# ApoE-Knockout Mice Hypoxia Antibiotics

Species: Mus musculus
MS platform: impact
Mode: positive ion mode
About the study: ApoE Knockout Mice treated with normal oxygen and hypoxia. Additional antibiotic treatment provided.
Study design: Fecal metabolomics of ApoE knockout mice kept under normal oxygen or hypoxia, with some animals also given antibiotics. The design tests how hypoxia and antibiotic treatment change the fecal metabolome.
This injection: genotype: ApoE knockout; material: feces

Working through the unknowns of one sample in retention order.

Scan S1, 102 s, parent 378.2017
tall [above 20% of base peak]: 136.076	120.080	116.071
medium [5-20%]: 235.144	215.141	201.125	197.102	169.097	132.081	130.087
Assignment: Low-mass fragments fit 132.081 C9H10N+, 130.087 C6H12NO2+, 120.080 C8H10N+, 116.071 C5H10NO2+. Ranked ion formulas (unconfirmed): C19H28N3O5+, score 0.16.

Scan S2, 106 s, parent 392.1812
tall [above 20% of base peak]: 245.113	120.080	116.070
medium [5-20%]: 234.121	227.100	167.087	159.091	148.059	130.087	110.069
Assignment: Best ion formula, uncertain: C19H26N3O6+. Possibly formed in the source.
Fragment ions: 245.113 C10H17N2O5+ (C9H9NO lost); 159.091 C10H11N2+; 130.087 C6H12NO2+; 120.080 C8H10N+; 116.070 C5H10NO2+

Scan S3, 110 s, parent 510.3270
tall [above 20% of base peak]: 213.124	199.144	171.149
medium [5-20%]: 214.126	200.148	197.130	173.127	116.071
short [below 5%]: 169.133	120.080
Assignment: Likely CC(C)C(N)C(=O)NC(C(=O)NC(C(=O)N1CCCC1C(=O)N1CCCC1C(=O)O)C(C)C)C(C)C or a close isomer (C25H43N5O6, [M+H]+).
Possible structures for C25H43N5O6 [M+H]+ (probability): CC(C)C(N)C(=O)NC(C(=O)NC(C(=O)N1CCCC1C(=O)N1CCCC1C(=O)O)C(C)C)C(C)C, p=0.75; something else, p=0.25
Fragment ions: 213.124 C10H17N2O3+; 199.144 C10H19N2O2+; 197.130 C10H17N2O2+; 171.149 C9H19N2O+; 169.133 C9H17N2O+; 120.080 C8H10N+; 116.071 C5H10NO2+

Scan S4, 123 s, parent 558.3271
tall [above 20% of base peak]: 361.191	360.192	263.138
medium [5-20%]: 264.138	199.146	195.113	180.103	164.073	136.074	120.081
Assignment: [M+H]+ of C29H43N5O6; a weak lead is CC(C)C(N)C(=O)NC(C(=O)N1CCCC1C(=O)N1CCCC1C(=O)NC(Cc1ccccc1)C(=O)O)C(C)C or something close to it.
Possible structures for C29H43N5O6 [M+H]+ (probability): CC(C)C(N)C(=O)NC(C(=O)N1CCCC1C(=O)N1CCCC1C(=O)NC(Cc1ccccc1)C(=O)O)C(C)C, p=0.64; something else, p=0.36
Fragment ions: 360.192 C19H26N3O4+ (C10H18N2O2 lost); 264.138 C18H18NO+; 263.138 C14H19N2O3+; 195.113 C10H15N2O2+; 180.103 C10H14NO2+; 136.074 C6H8N4+•; 120.081 C8H10N+

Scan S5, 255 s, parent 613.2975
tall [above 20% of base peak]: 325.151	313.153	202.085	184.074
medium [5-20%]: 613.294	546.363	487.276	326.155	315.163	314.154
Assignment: Best ion formula, uncertain: C33H42N4NaO6+.
Fragment ions: 613.294 precursor; 202.085 C10H13NNaO2+; 184.074 C10H11NNaO+

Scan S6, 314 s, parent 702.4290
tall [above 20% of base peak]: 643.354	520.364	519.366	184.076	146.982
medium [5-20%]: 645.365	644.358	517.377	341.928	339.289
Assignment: Ion C34H66NNaO10P+, likely [M+Na]+ of C34H66NO10P; structure open. Likely class: Glycerophospholipids. This scan alone may not settle the call.
Fragment ions: 520.364 C28H51NNaO6+ (C6H15O4P lost); 184.076 C12H10NO+; 146.982 C2H5NaO4P+

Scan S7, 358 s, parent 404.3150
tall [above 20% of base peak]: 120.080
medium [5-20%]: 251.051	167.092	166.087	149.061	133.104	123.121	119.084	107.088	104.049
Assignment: [M+H]+ of C25H41NO3; a weak lead is Phe-C16:0, CCCCCCCCCCCCCCCC(=O)NC(Cc1ccccc1)C(=O)O or something close to it.
Possible structures for C25H41NO3 [M+H]+ (probability): Phe-C16:0, CCCCCCCCCCCCCCCC(=O)NC(Cc1ccccc1)C(=O)O, p=0.70; something else, p=0.30
Fragment ions: 166.087 C9H12NO2+; 120.080 C8H10N+; 104.049 C7H6N+

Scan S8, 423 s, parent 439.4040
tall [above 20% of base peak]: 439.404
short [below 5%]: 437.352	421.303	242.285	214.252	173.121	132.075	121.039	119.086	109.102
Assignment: Best ion formula, uncertain: C30H51N2+.

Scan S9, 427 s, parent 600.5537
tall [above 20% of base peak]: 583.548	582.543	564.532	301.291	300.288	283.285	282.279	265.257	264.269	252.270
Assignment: Ion C36H74NO5+, likely [M+H]+ of C36H73NO5; structure open.
Fragment ions: 582.543 C36H72NO4+ (H2O lost); 564.532 C36H70NO3+ (2 H2O lost); 301.291 C22H37+; 300.288 C18H38NO2+; 282.279 C18H36NO+; 264.269 C18H34N+; 252.270 C17H34N+
